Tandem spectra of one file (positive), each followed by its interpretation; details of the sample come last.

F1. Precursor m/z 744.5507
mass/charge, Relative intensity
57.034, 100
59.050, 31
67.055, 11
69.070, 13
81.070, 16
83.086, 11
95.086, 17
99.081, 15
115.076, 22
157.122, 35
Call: Ion formula probably C37H78NO13+. tR 705 s.
Peak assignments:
  m/z 57.034 C3H5O+
  m/z 59.050 C3H7O+
  m/z 67.055 C5H7+
  m/z 69.070 C5H9+
  m/z 81.070 C6H9+
  m/z 83.086 C6H11+
  m/z 95.086 C7H11+
  m/z 99.081 C6H11O+
  m/z 115.076 C6H11O2+
  m/z 157.122 C9H17O2+

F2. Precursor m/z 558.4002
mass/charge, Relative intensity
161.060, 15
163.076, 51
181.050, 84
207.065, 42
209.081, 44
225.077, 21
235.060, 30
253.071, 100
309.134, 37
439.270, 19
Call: Tentatively tetrapentyl cyclohexane-1,2,4,5-tetracarboxylate, CCCCCOC(=O)C1CC(C(=O)OCCCCC)C(C(=O)OCCCCC)CC1C(=O)OCCCCC or a related isomer (C30H52O8, [M+NH4]+). Likely class: Carboxylic acids and derivatives. tR 764 s.
Peak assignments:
  m/z 161.060 C10H9O2+
  m/z 163.076 C10H11O2+
  m/z 181.050 C9H9O4+
  m/z 207.065 C11H11O4+
  m/z 209.081 C11H13O4+
  m/z 225.077 C11H13O5+
  m/z 235.060 C12H11O5+
  m/z 253.071 C12H13O6+

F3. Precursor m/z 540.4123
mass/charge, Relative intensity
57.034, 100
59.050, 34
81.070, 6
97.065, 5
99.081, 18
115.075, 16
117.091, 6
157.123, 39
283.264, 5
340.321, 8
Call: Likely formula C27H54O9 ([M+NH4]+, ion C27H58NO9+). Likely class: Organooxygen compounds. tR 683 s.
Ranked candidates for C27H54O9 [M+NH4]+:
  C=CCOCC(C)OCC(C)OCC(C)OCC(C)OCC(C)OCC(C)OCC(C)OCC(C)O (in silico) (0.19)
  C=CCOC(C)COC(C)COC(C)COC(C)COC(C)COC(C)COC(C)COC(C)CO (in silico) (0.03)
  other (0.78)
Peak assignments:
  m/z 57.034 C3H5O+
  m/z 59.050 C3H7O+
  m/z 81.070 C6H9+
  m/z 97.065 C6H9O+
  m/z 99.081 C6H11O+
  m/z 115.075 C6H11O2+
  m/z 117.091 C6H13O2+
  m/z 157.123 C9H17O2+
  m/z 283.264 C18H35O2+

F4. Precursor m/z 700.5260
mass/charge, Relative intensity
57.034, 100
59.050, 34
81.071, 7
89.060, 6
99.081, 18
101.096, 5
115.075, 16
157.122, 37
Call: Likely formula C35H70O12 ([M+NH4]+, ion C35H74NO12+). Likely class: Organooxygen compounds. tR 709 s.
Peak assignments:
  m/z 57.034 C3H5O+
  m/z 59.050 C3H7O+
  m/z 81.071 C6H9+
  m/z 89.060 C4H9O2+
  m/z 99.081 C6H11O+
  m/z 101.096 C6H13O+
  m/z 115.075 C6H11O2+
  m/z 157.122 C9H17O2+

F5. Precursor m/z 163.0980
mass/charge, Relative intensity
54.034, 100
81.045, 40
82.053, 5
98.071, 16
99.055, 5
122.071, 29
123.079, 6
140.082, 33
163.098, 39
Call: Likely formula C8H10N4 ([M+H]+, ion C8H11N4+). tR 753 s.
Peak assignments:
  m/z 54.034 C3H4N+
  m/z 81.045 C4H5N2+
  m/z 98.071 C4H8N3+
  m/z 122.071 C6H8N3+
  m/z 163.098 precursor

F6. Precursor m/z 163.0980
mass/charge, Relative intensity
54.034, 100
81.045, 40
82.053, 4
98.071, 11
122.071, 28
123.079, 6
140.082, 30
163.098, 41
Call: Likely formula C8H10N4 ([M+H]+, ion C8H11N4+). tR 737 s.
Peak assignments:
  m/z 54.034 C3H4N+
  m/z 81.045 C4H5N2+
  m/z 98.071 C4H8N3+
  m/z 122.071 C6H8N3+
  m/z 163.098 precursor

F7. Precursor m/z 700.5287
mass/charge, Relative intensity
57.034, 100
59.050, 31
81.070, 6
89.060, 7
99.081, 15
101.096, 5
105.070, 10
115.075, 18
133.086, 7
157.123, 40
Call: A weak lead: PE 34:1, C39H76NO8P, [M+H-H2O]+. Another ion of the same compound would help confirm this. tR 710 s.
Peak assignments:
  m/z 57.034 C3H5O+
  m/z 59.050 C3H7O+
  m/z 81.070 C6H9+
  m/z 99.081 C6H11O+
  m/z 101.096 C6H13O+
  m/z 105.070 C8H9+
  m/z 115.075 C6H11O2+
  m/z 157.123 C9H17O2+

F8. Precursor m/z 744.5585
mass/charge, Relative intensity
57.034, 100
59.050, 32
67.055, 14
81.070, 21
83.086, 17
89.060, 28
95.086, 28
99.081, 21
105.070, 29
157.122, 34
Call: Ranked ion formulas (unconfirmed): C48H74NO5+ (score 0.24, explains 90%). Small ions: 157.122 C9H17O2+, 105.070 C8H9+, 99.081 C6H11O+, 95.086 C7H11+, 89.060 C4H9O2+, 83.086 C6H11+, 81.070 C6H9+, 67.055 C5H7+, 59.050 C3H7O+, 57.034 C3H5O+. Often a marker: 89.060 (polyethylene glycol unit); isomers are possible. tR 708 s.

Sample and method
Source given for the study: 818|Bacteroides thetaiotaomicron
Acquired on: Q Exactive
Method: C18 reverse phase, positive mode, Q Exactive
Time: 72 h
Extract: C18 SPE, methanol-water (1:1)
Medium: PSB
Treatment: Buns extract
Title: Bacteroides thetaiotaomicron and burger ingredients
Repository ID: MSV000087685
